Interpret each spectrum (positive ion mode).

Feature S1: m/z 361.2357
79.0551 -> 100 "C6H7+"; 81.0699 -> 78 "C6H9+"; 83.0492 -> 31 "C5H7O+"; 91.0552 -> 58 "C7H7+"; 93.0708 -> 57 "C7H9+"; 95.0486 -> 31 "C6H7O+"; 105.0732 -> 38; 107.0511 -> 27 "C7H7O+"; 109.1008 -> 29 "C8H13+"; 123.0816 -> 24 "C8H11O+"; 145.1029 -> 22 "C11H13+"; 155.1050 -> 23 "C9H15O2+"; 193.1227 -> 27 "C12H17O2+"; 211.1301 -> 24
Best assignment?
Tentative composition C22H33O4+. Eluted at 3.2 min.

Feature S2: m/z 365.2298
79.0529 -> 31 "C6H7+"; 81.0698 -> 32 "C6H9+"; 91.0544 -> 36 "C7H7+"; 93.0705 -> 15 "C7H9+"; 95.0846 -> 10 "C7H11+"; 105.0697 -> 23 "C8H9+"; 115.0550 -> 11 "C9H7+"; 117.0712 -> 20 "C9H9+"; 131.0503 -> 10 "C9H7O+"; 131.0860 -> 19 "C10H11+"; 137.0617 -> 10; 143.0860 -> 12 "C11H11+"; 145.1011 -> 15 "C11H13+"; 365.2296 -> 100 "C21H33O5+ precursor"
What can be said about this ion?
Ion formula C21H33O5+; adduct and structure open. This scan alone may not settle the call. Eluted at 3.2 min.

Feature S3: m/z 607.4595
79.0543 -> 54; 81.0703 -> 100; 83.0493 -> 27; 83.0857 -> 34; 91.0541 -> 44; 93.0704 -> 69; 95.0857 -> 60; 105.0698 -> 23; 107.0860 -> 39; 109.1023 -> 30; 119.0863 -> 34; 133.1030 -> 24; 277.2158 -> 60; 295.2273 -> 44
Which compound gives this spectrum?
Low-mass fragments fit 109.1023 C8H13+, 83.0857 C6H11+. Tentative formulas, best first: C36H63O7+ 0.36. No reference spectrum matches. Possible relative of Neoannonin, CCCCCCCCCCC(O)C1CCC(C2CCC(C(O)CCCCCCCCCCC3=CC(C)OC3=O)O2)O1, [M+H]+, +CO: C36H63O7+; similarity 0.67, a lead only. Eluted at 3.3 min.

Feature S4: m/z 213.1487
79.0555 -> 61 "C6H7+"; 81.0709 -> 78 "C6H9+"; 84.0874 -> 21; 91.0535 -> 38 "C7H7+"; 93.0698 -> 81 "C7H9+"; 95.0491 -> 26 "C6H7O+"; 95.0851 -> 30 "C7H11+"; 97.0654 -> 33 "C6H9O+"; 97.1013 -> 23 "C7H13+"; 105.0443 -> 100; 105.0698 -> 44 "C8H9+"; 107.0853 -> 49 "C8H11+"; 117.0685 -> 42 "C9H9+ (loss of C3H12O3)"; 195.1387 -> 35 "C12H19O2+ (loss of H2O)"
Best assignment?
Ion formula C12H21O3+; adduct and structure open. Eluted at 3.3 min.

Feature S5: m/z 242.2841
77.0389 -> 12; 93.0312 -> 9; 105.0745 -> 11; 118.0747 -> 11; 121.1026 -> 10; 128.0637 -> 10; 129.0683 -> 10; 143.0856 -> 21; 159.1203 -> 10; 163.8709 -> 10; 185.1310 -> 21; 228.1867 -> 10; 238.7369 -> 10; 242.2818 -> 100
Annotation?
Tentative composition C16H36N+. Eluted at 3.3 min.

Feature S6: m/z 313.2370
79.0548 -> 40 "C6H7+"; 81.0697 -> 100 "C6H9+"; 83.0863 -> 15 "C6H11+"; 91.0549 -> 28 "C7H7+"; 92.0490 -> 51; 93.0692 -> 25 "C7H9+"; 95.0861 -> 31 "C7H11+"; 105.0708 -> 16 "C8H9+"; 108.0441 -> 37; 109.1010 -> 29 "C8H13+"; 155.1094 -> 17; 156.0765 -> 43; 293.2094 -> 81; 294.2111 -> 16
Best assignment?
C18H33O4+; most likely C18H32O4 as [M+H]+. No structure assigned. Eluted at 3.3 min.

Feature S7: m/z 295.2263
79.0546 -> 41 "C6H7+"; 81.0699 -> 46 "C6H9+"; 83.0848 -> 14 "C6H11+"; 91.0539 -> 31 "C7H7+"; 93.0703 -> 28 "C7H9+"; 95.0488 -> 19 "C6H7O+"; 95.0858 -> 17 "C7H11+"; 105.0698 -> 20 "C8H9+"; 107.0491 -> 17 "C7H7O+"; 107.0858 -> 22 "C8H11+"; 121.0641 -> 28 "C8H9O+"; 151.1117 -> 16 "C10H15O+"; 277.2157 -> 22 "C18H29O2+ (loss of H2O)"; 293.2108 -> 100
What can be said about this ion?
C18H31O3+; most likely C18H30O3 as [M+H]+. No structure assigned. Eluted at 3.3 min.
Structure candidates for C18H30O3 [M+H]+, most likely first: 7% 8-(5-hexylfuran-2-yl)octanoic acid, CCCCCCc1ccc(CCCCCCCC(=O)O)o1; 3% colneleic acid, CCCCCC=CC=COC=CCCCCCCC(=O)O; 90% other

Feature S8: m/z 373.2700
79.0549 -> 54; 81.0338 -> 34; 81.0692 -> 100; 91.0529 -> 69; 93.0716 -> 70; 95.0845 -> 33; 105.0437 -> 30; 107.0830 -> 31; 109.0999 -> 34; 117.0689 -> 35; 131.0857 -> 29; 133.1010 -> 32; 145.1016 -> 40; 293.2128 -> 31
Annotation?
Low-mass fragments fit 93.0716 C7H9+, 79.0549 C6H7+. Tentative formulas, best first: C19H37N2O5+ 0.45. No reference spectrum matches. Eluted at 3.4 min.

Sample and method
Organism: Mus musculus
Mass spectrometer: maXis
Preparation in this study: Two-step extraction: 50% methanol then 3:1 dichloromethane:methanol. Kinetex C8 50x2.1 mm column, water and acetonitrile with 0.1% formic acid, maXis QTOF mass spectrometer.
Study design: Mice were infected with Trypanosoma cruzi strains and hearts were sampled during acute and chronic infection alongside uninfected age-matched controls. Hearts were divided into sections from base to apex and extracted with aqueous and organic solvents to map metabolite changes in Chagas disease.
Sample metadata: health: uninfected control; material: heart tissue
Title: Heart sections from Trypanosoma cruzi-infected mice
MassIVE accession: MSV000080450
